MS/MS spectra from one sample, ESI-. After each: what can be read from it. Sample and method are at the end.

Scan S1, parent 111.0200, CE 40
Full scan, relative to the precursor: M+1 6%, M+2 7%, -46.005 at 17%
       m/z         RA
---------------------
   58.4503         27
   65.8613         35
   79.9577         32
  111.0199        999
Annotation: Composition C4H3N2O2-; not identified further. A better scan would help confirm this. Elutes at 11.7 min.

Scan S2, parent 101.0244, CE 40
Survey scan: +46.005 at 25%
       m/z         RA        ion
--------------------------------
   54.5293         96
   57.0342        128 C3H5O- (CO2 lost)
   59.0137        999 C2H3O2- (C2H2O lost)
   71.6979        102
   73.0295        167 C3H5O2- (CO lost)
   78.5353        107
Annotation: Composition C4H5O3-; not identified further. (p = 1.00). Elutes at 11.8 min.

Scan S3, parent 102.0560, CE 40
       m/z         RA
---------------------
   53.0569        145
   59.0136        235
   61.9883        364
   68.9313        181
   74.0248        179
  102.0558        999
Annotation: Composition C4H8NO2-; not identified further. The spectrum may be mixed. Elutes at 11.8 min.

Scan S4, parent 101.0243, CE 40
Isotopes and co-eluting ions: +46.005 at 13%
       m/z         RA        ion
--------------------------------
   56.9955        999
   57.0344        452 C3H5O- (CO2 lost)
   59.0136        776 C2H3O2- (C2H2O lost)
   60.0171        308
   73.0297        466 C3H5O2- (CO lost)
  101.0240        956 precursor
Annotation: Composition C4H5O3-; not identified further. (p = 1.00). Elutes at 11.8 min.

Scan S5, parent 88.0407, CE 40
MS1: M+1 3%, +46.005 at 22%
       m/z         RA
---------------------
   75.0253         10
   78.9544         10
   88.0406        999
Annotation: Composition C3H6NO2-; not identified further. May be an in-source fragment. Elutes at 11.8 min.

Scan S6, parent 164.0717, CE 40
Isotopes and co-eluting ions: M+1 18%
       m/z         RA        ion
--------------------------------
   54.0491         49
   72.0093        173 C2H2NO2- (C7H8 lost)
   80.9655         83
  121.0294        999 C7H5O2- (C2H5N lost)
  147.0451        521 C9H7O2- (NH3 lost)
  164.0714        287 precursor
Annotation: Tentatively Phenylalanine, NC(Cc1ccccc1)C(=O)O (C9H11NO2, [M-H]-). (p = 0.54). Elutes at 11.8 min.
Ranked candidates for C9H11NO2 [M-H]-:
Phenylalanine, NC(Cc1ccccc1)C(=O)O, p=0.54
other, p=0.46

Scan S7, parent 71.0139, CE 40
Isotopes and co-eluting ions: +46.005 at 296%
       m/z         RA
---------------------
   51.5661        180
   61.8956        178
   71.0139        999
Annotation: Composition C3H3O2-; not identified further. May be an in-source fragment. Elutes at 11.8 min.

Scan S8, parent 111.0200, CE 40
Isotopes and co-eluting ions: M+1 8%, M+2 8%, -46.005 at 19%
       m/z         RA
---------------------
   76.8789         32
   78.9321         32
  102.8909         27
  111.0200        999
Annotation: Ion formula probably C4H3N2O2-. Elutes at 11.9 min.

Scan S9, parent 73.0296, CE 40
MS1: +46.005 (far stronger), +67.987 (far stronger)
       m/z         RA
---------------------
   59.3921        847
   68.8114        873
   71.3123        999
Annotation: Composition C3H5O2-; not identified further. May be an in-source fragment. Much of the strong signal is not assigned to this ion. Elutes at 11.9 min.

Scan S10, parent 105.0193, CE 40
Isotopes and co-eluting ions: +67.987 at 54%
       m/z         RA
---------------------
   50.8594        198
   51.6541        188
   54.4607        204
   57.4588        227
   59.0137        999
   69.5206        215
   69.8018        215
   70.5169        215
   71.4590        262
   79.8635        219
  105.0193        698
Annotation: Composition C3H5O4-; not identified further. A better scan would help confirm this. Elutes at 11.9 min.

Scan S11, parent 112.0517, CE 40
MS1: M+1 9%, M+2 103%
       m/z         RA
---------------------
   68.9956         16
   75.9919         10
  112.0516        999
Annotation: Composition C4H6N3O-; not identified further. A better scan would help confirm this. Elutes at 12.3 min.

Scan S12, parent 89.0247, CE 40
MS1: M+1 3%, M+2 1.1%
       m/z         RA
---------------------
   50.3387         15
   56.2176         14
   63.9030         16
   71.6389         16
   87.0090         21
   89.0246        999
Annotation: Composition C3H5O3-; not identified further. A better scan would help confirm this. Elutes at 12.4 min.

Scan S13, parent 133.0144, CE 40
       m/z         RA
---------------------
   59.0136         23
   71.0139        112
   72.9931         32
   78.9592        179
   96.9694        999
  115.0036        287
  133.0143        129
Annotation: Composition C4H5O5-; not identified further. Much of the strong signal is not assigned to this ion. The spectrum may be mixed. Elutes at 12.4 min.

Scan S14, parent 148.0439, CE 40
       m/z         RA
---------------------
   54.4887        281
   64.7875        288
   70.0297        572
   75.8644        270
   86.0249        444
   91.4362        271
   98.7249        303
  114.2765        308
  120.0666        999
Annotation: Composition C5H10NO2S-; not identified further. A better scan would help confirm this. Much of the strong signal is not assigned to this ion. The spectrum may be mixed. Elutes at 12.4 min.

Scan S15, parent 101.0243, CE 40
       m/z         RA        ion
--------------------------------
   51.2672        122
   54.2705        128
   57.0343        126 C3H5O- (CO2 lost)
   59.0137        999 C2H3O2- (C2H2O lost)
   68.2391        137
   73.0295        274 C3H5O2- (CO lost)
   74.6171        139
   87.1488        142
Annotation: Composition C4H5O3-; not identified further. (p = 1.00). Elutes at 12.5 min.

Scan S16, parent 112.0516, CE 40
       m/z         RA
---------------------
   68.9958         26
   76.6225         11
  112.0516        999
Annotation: Composition C4H6N3O-; not identified further. A better scan would help confirm this. Elutes at 12.5 min.

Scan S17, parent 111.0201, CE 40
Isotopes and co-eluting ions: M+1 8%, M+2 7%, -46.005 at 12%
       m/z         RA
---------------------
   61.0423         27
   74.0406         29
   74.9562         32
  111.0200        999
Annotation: Ion formula probably C4H3N2O2-. Elutes at 12.5 min.

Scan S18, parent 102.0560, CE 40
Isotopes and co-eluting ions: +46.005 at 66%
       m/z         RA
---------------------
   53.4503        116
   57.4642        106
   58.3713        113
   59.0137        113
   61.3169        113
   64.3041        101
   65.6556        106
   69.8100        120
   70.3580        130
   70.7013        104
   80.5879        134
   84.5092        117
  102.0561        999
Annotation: Composition C4H8NO2-; not identified further. A better scan would help confirm this. Much of the strong signal is not assigned to this ion. Elutes at 12.5 min.

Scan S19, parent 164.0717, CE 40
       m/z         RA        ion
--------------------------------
   72.0092        449 C2H2NO2- (C7H8 lost)
   82.0582        134
  121.0294        625 C7H5O2- (C2H5N lost)
  147.0451        999 C9H7O2- (NH3 lost)
  164.0718        744 precursor
Annotation: Tentatively Phenylalanine, NC(Cc1ccccc1)C(=O)O (C9H11NO2, [M-H]-). (p = 0.54) The spectrum may be mixed. Elutes at 12.6 min.
Ranked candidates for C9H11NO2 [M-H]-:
Phenylalanine, NC(Cc1ccccc1)C(=O)O, p=0.54
other, p=0.46

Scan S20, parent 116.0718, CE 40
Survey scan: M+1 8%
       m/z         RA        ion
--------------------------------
   59.0137        999 C2H3O2- (C3H7N lost)
   72.0091         32
   74.0249         37
Annotation: Composition C5H10NO2-; not identified further. (p = 1.00). Elutes at 12.6 min.

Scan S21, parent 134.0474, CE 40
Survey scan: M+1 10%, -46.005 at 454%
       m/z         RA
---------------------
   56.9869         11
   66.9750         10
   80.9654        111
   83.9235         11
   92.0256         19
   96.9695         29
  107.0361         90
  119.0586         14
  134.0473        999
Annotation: Composition C5H4N5-; not identified further. Elutes at 12.7 min.

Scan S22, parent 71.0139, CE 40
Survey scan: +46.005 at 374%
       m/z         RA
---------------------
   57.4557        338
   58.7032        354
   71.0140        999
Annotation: Composition C3H3O2-; not identified further. May be an in-source fragment. Elutes at 12.7 min.

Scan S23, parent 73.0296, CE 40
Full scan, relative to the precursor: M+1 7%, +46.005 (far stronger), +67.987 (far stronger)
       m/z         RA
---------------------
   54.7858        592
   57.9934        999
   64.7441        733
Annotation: Composition C3H5O2-; not identified further. May be an in-source fragment. Much of the strong signal is not assigned to this ion. Elutes at 12.7 min.

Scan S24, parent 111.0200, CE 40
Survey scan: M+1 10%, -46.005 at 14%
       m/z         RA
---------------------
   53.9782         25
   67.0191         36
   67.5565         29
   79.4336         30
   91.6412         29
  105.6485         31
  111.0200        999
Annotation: Composition C4H3N2O2-; not identified further. A better scan would help confirm this. Elutes at 13.1 min.

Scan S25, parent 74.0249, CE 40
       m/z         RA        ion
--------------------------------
   57.9930         29 CNO2- (CH4 lost)
   61.4139         21
   74.0248        999 precursor
Annotation: Ion formula probably C2H4NO2-. May be an in-source fragment. (p = 0.88). Elutes at 13.1 min.

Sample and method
Source: Homo sapiens
Mass spectrometer: Thermo Q Exactive Plus Orbitrap
Preparation in this study: CD163 magnetic bead isolation of myeloid cells, dried, reconstituted in 50% acetonitrile; HILIC XBridge Amide column, Q Exactive Plus, positive/negative polarity switching, m/z 70-850.
Clinical group: glioblastoma
Material: peripheral blood myeloid cells
Sample metadata: chromatography: HILIC; Water''s Xbridge amide (100 x 3mm, 3.5 um); treatment: PBMC
Study: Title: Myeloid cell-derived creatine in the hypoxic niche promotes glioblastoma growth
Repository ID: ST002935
